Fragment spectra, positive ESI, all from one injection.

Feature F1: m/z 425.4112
strong (>30%): 89.0597 133.0861
medium (5-30%): 70.0651 [C4H8N+] 71.0855 [C5H11+] 85.1012 [C6H13+] 140.1437 [C9H18N+] 177.1127 180.1751 [C12H22N+] 181.1786 252.2698 [C17H34N+] 268.2652 269.2689 283.1762 409.3184
-> Ion formula C26H53N2O2+; adduct and structure open. A better scan would help confirm this. (p = 0.97). Observed at 589 s.

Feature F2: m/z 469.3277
strong (>30%): 68.0492 [C4H6N+] 69.0333 [C4H5O+] 70.0649 [C4H8N+] 74.0598 [C3H8NO+] 86.0598 [C4H8NO+] 97.0281 [C5H5O2+] 110.0598 [C6H8NO+] 128.0705 [C6H10NO2+] 152.0704 [C8H10NO2+] 156.0654 [C7H10NO3+] 158.0811 [C7H12NO3+] 186.0762 [C8H12NO4+] 223.1082 [C11H15N2O3+] 337.2857 [C20H37N2O2+]
-> Best ion formula, uncertain: C25H45N2O6+. (p = 0.63). Observed at 589 s.

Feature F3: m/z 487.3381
strong (>30%): 70.0651 [C4H8N+] 74.0601 [C3H8NO+] 86.0600 [C4H8NO+] 96.0444 [C5H6NO+] 114.0550 [C5H8NO2+] 128.0706 [C6H10NO2+] 152.0706 [C8H10NO2+] 158.0812 [C7H12NO3+] 169.0972 [C8H13N2O2+] 174.0762 [C7H12NO4+] 186.0761 [C8H12NO4+] 296.2585 [C18H34NO2+] 379.2957 [C22H39N2O3+] 469.3258 [C25H45N2O6+ (H2O lost)]
-> Best ion formula, uncertain: C25H47N2O7+. (p = 0.77). Observed at 591 s.

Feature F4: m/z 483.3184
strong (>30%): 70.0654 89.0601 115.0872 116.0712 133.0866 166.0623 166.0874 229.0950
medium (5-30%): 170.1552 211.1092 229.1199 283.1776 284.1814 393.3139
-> Small ions: 133.0866 C6H13O3+, 116.0712 C5H10NO2+, 115.0872 C5H11N2O+, 89.0601 C4H9O2+, 70.0654 C4H8N+. Possible markers: 133.0866 (polyethylene glycol unit), 89.0601 (polyethylene glycol unit), 70.0654 (proline immonium). Observed at 597 s.

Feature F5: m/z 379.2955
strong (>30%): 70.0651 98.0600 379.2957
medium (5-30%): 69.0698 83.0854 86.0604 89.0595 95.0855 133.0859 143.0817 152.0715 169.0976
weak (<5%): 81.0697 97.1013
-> Formula candidates: C22H39N2O3+ (91% of fragment height). Top candidate: [M+H]+ of C22H38N2O3. Under C22H39N2O3+: main product ions: 169.0976 C8H13N2O2+, 152.0715 C8H10NO2+, 143.0817 C6H11N2O2+, 98.0600 C5H8NO+, 97.1013 C7H13+, 95.0855 C7H11+, 86.0604 C4H8NO+, 83.0854 C6H11+, 81.0697 C6H9+, 70.0651 C4H8N+, 69.0698 C5H9+. Observed at 602 s.

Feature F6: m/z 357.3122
strong (>30%): 69.0698 [C5H9+] 70.0651 [C4H8N+] 83.0855 [C6H11+] 112.0758 [C6H10NO+] 212.2379 [C14H30N+] 227.1189 237.2220 [C16H29O+] 240.2332 [C15H30NO+]
medium (5-30%): 81.0698 [C6H9+] 97.1011 [C7H13+] 121.1012 [C9H13+] 129.1024 [C6H13N2O+] 135.1167 [C10H15+] 282.2443
-> A weak lead: FA 18:1 amide of glycine, C20H37NO3, [M+NH4]+. (p = 0.58). Observed at 602 s.

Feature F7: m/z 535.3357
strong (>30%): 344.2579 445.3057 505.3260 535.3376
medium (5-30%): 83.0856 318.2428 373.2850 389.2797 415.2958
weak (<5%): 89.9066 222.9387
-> Neutral losses: CH2O to 505.3260. Small ions: 83.0856 C6H11+. Observed at 602 s.

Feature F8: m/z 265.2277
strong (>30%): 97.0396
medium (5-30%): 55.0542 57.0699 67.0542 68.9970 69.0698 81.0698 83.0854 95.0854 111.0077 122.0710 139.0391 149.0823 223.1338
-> Small ions: 97.0396 C4H5N2O+, 95.0854 C7H11+, 83.0854 C6H11+, 81.0698 C6H9+, 69.0698 C5H9+, 67.0542 C5H7+, 57.0699 C4H9+, 55.0542 C4H7+. Formula candidates: C16H29N2O+ (63% of fragment height). Observed at 603 s.

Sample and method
Species: Burkholderia
Acquired on: Orbitrap ID-X
Preparation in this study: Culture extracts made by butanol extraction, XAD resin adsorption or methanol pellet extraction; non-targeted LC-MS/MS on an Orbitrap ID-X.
Sample: method: Orbitrap ID-X LC-MS/MS; extract: butanol; medium: M20
Data set: Non-targeted LC-MS/MS of culture extract of heterologous lasso peptide production strains
Keywords: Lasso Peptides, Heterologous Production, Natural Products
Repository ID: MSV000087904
